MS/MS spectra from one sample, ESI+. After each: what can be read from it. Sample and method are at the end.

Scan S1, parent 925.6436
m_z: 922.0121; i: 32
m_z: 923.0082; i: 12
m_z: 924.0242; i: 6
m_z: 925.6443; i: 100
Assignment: Ion formula probably C46H94NaO16+. Another ion of the same compound would help confirm this. It comes off at 10.1 min.

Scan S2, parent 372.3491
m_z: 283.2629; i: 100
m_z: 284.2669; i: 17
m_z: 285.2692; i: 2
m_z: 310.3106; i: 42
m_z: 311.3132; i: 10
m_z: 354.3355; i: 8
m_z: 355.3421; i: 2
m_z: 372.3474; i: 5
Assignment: C22H46NO3+; most likely C22H45NO3 as [M+H]+. No structure assigned. (p = 0.82). It comes off at 7.8 min.
Structure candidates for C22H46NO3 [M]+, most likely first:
  2-hexadecanoyloxyethyl-(2-hydroxyethyl)-dimethylazanium, CCCCCCCCCCCCCCCC(=O)OCC[N+](C)(C)CCO, p=0.11
  not listed, p=0.89

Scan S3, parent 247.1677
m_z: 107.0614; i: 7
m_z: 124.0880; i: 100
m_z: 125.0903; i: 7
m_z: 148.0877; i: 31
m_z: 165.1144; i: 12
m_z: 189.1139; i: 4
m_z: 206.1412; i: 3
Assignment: Peaks explained: 148.0877 C8H10N3+, 124.0880 C6H10N3+. Ion formula probably C12H19N6+. (p = 0.74). It comes off at 14.2 min.

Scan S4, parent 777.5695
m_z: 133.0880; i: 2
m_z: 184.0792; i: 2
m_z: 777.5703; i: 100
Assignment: Composition C40H82NaO12+; not identified further. Another ion of the same compound would help confirm this. It comes off at 11.1 min.

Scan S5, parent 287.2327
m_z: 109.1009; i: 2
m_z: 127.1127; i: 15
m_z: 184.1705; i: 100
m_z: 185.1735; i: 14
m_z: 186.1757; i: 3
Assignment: Fragments: 184.1705 C11H22NO+, 127.1127 C8H15O+. [M+H]+ of C15H30N2O3, probably carboxymethyl-dimethyl-[3-(octanoylamino)propyl]azanium, CCCCCCCC(=O)NCCC[N+](C)(C)CC(=O)[O-]. (p = 0.82). It comes off at 4.1 min.
Structure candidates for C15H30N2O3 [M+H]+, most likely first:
  carboxymethyl-dimethyl-[3-(octanoylamino)propyl]azanium, CCCCCCCC(=O)NCCC[N+](C)(C)CC(=O)[O-], p=0.82
  not listed, p=0.18

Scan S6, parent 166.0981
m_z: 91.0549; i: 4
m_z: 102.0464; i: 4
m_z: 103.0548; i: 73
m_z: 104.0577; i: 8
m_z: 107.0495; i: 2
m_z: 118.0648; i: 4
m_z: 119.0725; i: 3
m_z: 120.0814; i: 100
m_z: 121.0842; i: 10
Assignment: Candidate ion formulas, none certain: C8H12N3O+ (score 0.24, explains 83%). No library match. It comes off at 0.5 min.

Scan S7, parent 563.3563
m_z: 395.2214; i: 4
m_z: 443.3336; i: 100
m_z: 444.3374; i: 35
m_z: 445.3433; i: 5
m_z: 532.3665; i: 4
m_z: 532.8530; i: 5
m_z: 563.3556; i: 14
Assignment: Ion formula probably C30H52NaO8+. (p = 0.63). It comes off at 10.9 min.
Structure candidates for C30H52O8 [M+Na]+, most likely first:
  CCCCCCCCCCCCCOCCOCCOCCOCCOCCOC(=O)c1ccccc1O (in silico), p=0.14
  not listed, p=0.86

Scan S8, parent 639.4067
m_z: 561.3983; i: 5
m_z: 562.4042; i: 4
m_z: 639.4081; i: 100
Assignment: [M+Na]+ of C33H60O10; probably Nonoxynol-9, CCCCCCCCCc1ccc(OCCOCCOCCOCCOCCOCCOCCOCCOCCO)cc1 or a near isomer. Another ion of the same compound would help confirm this. (p = 0.84). It comes off at 8.2 min.

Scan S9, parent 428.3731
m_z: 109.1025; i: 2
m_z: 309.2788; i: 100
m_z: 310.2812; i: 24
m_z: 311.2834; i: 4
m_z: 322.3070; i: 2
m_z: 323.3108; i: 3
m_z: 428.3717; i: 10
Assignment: Tentatively CCCCCCCCC=CCCCCCCCC(=O)OCC[N+](C)(CCO)CCO or a related isomer (C25H50NO4, [M]+). (p = 0.59). It comes off at 7.9 min.
Structure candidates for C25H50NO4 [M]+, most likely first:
  CCCCCCCCC=CCCCCCCCC(=O)OCC[N+](C)(CCO)CCO, p=0.59
  not listed, p=0.41

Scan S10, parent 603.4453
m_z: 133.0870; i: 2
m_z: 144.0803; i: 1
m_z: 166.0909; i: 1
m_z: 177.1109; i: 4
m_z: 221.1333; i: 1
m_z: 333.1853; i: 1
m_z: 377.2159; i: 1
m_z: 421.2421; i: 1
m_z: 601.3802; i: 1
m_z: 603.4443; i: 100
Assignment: C31H64NaO9+; most likely C31H64O9 as [M+Na]+. No structure assigned. This scan alone may not settle the call. (p = 0.73). It comes off at 9.8 min.
Structure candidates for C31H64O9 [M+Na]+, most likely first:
  CCCCCCCCCCCCCCCOCCOCCOCCOCCOCCOCCOCCOCCO, p=0.20
  CCCCCCCCCCCCCOCCOCCOCCOCCOCCOCCOCCOCCOCC, p=0.12
  CCCCCCCCCCCCOCC(C)OCC(C)OCC(C)OCCOCCOCCOCCOCCO, p=0.03
  not listed, p=0.65

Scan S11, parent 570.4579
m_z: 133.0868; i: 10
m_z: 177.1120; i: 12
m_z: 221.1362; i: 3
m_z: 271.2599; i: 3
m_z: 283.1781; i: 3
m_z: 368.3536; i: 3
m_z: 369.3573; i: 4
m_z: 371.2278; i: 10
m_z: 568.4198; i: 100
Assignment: Fragment formulas: 371.2278 C16H35O9+, 177.1120 C8H17O4+, 133.0868 C6H13O3+. C29H64NO9+; most likely C29H60O9 as [M+NH4]+. No structure assigned. Much of the strong signal is not assigned to this ion. It comes off at 8.9 min.

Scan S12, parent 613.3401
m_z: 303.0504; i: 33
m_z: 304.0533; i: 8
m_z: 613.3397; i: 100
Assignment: Composition C26H54NaO14+; not identified further. Another ion of the same compound would help confirm this. It comes off at 3.7 min.

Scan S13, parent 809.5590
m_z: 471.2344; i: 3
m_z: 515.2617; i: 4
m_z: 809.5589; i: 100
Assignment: Composition C40H82NaO14+; not identified further. Another ion of the same compound would help confirm this. It comes off at 9.2 min.

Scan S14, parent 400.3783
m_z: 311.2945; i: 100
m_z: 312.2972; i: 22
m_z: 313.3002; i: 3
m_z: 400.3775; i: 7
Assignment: Tentatively 2-hydroxyethyl-dimethyl-(2-octadecanoyloxyethyl)azanium, CCCCCCCCCCCCCCCCCC(=O)OCC[N+](C)(C)CCO or a related isomer (C24H50NO3, [M]+). (p = 0.59). It comes off at 8.5 min.
Structure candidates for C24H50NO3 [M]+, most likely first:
  2-hydroxyethyl-dimethyl-(2-octadecanoyloxyethyl)azanium, CCCCCCCCCCCCCCCCCC(=O)OCC[N+](C)(C)CCO, p=0.59
  not listed, p=0.41

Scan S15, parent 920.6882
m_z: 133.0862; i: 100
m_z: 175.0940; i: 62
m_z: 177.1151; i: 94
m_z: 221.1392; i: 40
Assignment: Ion formula probably C46H98NO16+. This scan alone may not settle the call. (p = 0.82). It comes off at 10.1 min.

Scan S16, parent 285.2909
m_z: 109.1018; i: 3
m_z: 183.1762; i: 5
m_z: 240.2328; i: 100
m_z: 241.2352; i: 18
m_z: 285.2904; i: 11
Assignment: Neutral losses: C2H7N to 240.2328. Peaks explained: 240.2328 C15H30NO+, 183.1762 C12H23O+. [M+H]+ of C17H36N2O; probably N-[3-(Dimethylamino)propyl]dodecanamide, CCCCCCCCCCCC(=O)NCCCN(C)C or a near isomer. Likely class: Fatty Acyls. (p = 0.90). It comes off at 5.9 min.
Structure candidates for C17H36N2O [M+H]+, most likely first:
  N-[3-(Dimethylamino)propyl]dodecanamide, CCCCCCCCCCCC(=O)NCCCN(C)C, p=0.90
  not listed, p=0.10

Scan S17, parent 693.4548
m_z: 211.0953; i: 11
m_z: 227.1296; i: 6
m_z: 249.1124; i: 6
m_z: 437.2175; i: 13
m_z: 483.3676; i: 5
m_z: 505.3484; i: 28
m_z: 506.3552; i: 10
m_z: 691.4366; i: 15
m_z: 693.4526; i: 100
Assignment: Peaks explained: 437.2175 C21H34NaO8+, 227.1296 C12H19O4+. Ion formula probably C37H66NaO10+. It comes off at 10.8 min.

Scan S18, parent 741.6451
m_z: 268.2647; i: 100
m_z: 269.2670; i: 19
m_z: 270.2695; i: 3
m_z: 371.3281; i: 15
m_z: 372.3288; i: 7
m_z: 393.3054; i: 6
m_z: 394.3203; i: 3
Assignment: Ion formula probably C42H85N4O6+. (p = 0.81). It comes off at 6.7 min.
Structure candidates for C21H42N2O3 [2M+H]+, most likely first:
  Myristamidopropyl betaine, CCCCCCCCCCCCCC(=O)NCCC[N+](C)(C)CC(=O)[O-], p=0.30
  not listed, p=0.70

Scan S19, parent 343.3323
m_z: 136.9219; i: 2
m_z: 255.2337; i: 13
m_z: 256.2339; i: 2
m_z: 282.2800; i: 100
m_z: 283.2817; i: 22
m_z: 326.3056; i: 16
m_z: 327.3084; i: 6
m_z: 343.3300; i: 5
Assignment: Neutral losses: NH3 to 326.3056. Main product ions: 326.3056 C20H40NO2+, 282.2800 C18H36NO+, 255.2337 C16H31O2+. C20H43N2O2+; most likely C20H42N2O2 as [M+H]+. No structure assigned. (p = 0.99). It comes off at 7.1 min.
Structure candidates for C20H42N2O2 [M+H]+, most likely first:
  N-[2-(2-hydroxyethylamino)ethyl]hexadecanamide, CCCCCCCCCCCCCCCC(=O)NCCNCCO, p=0.30
  CCCCCCCCCCCCCCCC(=O)N(CCN)CCO (in silico), p=0.09
  not listed, p=0.61

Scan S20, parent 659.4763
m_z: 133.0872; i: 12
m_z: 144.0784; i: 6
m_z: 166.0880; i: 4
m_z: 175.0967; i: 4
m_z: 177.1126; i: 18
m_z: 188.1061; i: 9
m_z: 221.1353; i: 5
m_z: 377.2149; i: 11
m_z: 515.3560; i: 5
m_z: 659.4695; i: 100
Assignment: C34H68NaO10+; most likely C34H68O10 as [M+Na]+. No structure assigned. Another ion of the same compound would help confirm this. (p = 0.72). It comes off at 10.7 min.

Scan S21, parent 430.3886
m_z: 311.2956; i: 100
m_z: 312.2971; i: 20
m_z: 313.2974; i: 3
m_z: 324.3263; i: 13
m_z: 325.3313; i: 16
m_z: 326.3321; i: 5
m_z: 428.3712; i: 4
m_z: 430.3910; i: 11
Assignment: Main product ions: 324.3263 C21H42NO+, 311.2956 C20H39O2+. Tentatively bis(2-hydroxyethyl)-methyl-(2-octadecanoyloxyethyl)azanium, CCCCCCCCCCCCCCCCCC(=O)OCC[N+](C)(CCO)CCO or a related isomer (C25H52NO4, [M]+). (p = 0.60). It comes off at 8.4 min.
Structure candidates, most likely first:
  bis(2-hydroxyethyl)-methyl-(2-octadecanoyloxyethyl)azanium, CCCCCCCCCCCCCCCCCC(=O)OCC[N+](C)(CCO)CCO as [M]+, p=0.60
  2-(2-prop-2-enoxyethoxy)ethyl octadecanoate, C=CCOCCOCCOC(=O)CCCCCCCCCCCCCCCCC as [M+NH4]+, p=0.04
  2-[2-[2-(methylamino)ethoxy]ethoxy]ethyl octadecanoate, CCCCCCCCCCCCCCCCCC(=O)OCCOCCOCCNC as [M+H]+, p=0.03
  not listed, p=0.33

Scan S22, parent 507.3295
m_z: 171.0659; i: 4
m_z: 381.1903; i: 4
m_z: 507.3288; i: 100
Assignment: C27H48NaO7+; most likely C27H48O7 as [M+Na]+. No structure assigned. Another ion of the same compound would help confirm this. (p = 0.86). It comes off at 8.3 min.

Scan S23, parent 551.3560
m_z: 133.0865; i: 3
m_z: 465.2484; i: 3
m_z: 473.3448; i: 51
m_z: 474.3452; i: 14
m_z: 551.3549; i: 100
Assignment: Ion formula probably C29H52NaO8+. Another ion of the same compound would help confirm this. It comes off at 8.2 min.

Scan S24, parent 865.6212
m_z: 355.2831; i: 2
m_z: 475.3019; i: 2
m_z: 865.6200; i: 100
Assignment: C44H90NaO14+; most likely C44H90O14 as [M+Na]+. No structure assigned. Another ion of the same compound would help confirm this. (p = 0.78). It comes off at 11.0 min.

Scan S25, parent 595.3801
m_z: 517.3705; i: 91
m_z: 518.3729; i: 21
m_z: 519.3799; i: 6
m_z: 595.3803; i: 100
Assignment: Composition C31H56NaO9+; not identified further. Another ion of the same compound would help confirm this. It comes off at 8.2 min.

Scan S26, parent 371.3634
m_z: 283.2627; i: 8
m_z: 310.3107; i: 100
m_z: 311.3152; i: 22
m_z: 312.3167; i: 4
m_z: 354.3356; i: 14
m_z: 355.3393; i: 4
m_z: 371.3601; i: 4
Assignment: Neutral losses: NH3 to 354.3356. C22H47N2O2+; most likely C22H46N2O2 as [M+H]+. No structure assigned. (p = 0.99). It comes off at 7.8 min.
Structure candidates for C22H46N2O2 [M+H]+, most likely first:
  N-[2-(2-hydroxyethylamino)ethyl]octadecanamide, CCCCCCCCCCCCCCCCCC(=O)NCCNCCO, p=0.30
  N-(2-aminoethyl)-N-(2-hydroxyethyl)octadecanamide, CCCCCCCCCCCCCCCCCC(=O)N(CCN)CCO, p=0.03
  not listed, p=0.67

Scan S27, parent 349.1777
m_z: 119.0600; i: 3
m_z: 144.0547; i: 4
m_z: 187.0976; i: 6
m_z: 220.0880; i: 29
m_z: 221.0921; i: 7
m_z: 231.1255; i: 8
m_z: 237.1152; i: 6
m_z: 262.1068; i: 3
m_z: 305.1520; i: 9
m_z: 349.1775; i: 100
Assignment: Assigned ions: 305.1520 C17H17N6+, 237.1152 C14H13N4+, 231.1255 C12H15N4O+, 220.0880 C14H10N3+, 187.0976 C10H11N4+, 144.0547 C8H6N3+. [M+H]+ of C19H20N6O, probably c1ccc(Nc2nc(Nc3ccccc3)nc(N3CCOCC3)n2)cc1. Likely class: Triazines. (p = 0.78). It comes off at 6.5 min.
Structure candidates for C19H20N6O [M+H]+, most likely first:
  c1ccc(Nc2nc(Nc3ccccc3)nc(N3CCOCC3)n2)cc1, p=0.78
  not listed, p=0.22

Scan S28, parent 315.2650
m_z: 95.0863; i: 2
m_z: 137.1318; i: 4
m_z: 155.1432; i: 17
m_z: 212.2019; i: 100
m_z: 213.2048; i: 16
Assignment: Main product ions: 212.2019 C13H26NO+, 155.1432 C10H19O+, 137.1318 C10H17+. [M+H]+ of C17H34N2O3; best candidate, uncertain: 2-[3-(decanoylamino)propyl-dimethylazaniumyl]acetate, CCCCCCCCCC(=O)NCCC[N+](C)(C)CC(=O)[O-]. (p = 0.54). It comes off at 5.1 min.
Structure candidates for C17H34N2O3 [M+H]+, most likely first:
  2-[3-(decanoylamino)propyl-dimethylazaniumyl]acetate, CCCCCCCCCC(=O)NCCC[N+](C)(C)CC(=O)[O-], p=0.54
  not listed, p=0.46

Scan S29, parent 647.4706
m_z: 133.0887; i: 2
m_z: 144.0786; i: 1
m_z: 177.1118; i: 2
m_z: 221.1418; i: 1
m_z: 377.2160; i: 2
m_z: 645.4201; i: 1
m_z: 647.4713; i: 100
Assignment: Ion formula probably C33H68NaO10+. Likely class: Organooxygen compounds. Another ion of the same compound would help confirm this. (p = 0.73). It comes off at 9.8 min.

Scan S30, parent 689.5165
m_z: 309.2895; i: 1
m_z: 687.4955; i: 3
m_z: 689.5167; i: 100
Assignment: Composition C36H74NaO10+; not identified further. Another ion of the same compound would help confirm this. It comes off at 11.1 min.

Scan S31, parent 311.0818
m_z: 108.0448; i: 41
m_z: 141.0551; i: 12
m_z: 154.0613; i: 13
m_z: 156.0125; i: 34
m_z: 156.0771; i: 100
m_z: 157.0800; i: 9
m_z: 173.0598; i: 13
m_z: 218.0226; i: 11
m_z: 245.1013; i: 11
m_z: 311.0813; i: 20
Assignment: Peaks explained: 156.0771 C6H10N3O2+, 156.0125 C6H6NO2S+, 154.0613 C6H8N3O2+, 108.0448 C6H6NO+. [M+H]+ of C12H14N4O4S, probably Sulfadimethoxine, COc1cc(NS(=O)(=O)c2ccc(N)cc2)nc(OC)n1. Likely class: Benzene and substituted derivatives. (p = 0.78). It comes off at 4.4 min.
Structure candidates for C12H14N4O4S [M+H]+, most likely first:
  Sulfadimethoxine, COc1cc(NS(=O)(=O)c2ccc(N)cc2)nc(OC)n1, p=0.78
  sulphamoprine, COc1cc(OC)nc(NS(=O)(=O)c2ccc(N)cc2)n1, p=0.09
  Sulfadoxine, COc1ncnc(NS(=O)(=O)c2ccc(N)cc2)c1OC, p=0.05
  not listed, p=0.08

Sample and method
Organism listed for the study: Homo sapiens
Instrument: maXis
Health: no asthma
Material: child mattress dust
Study: Mattress Dust
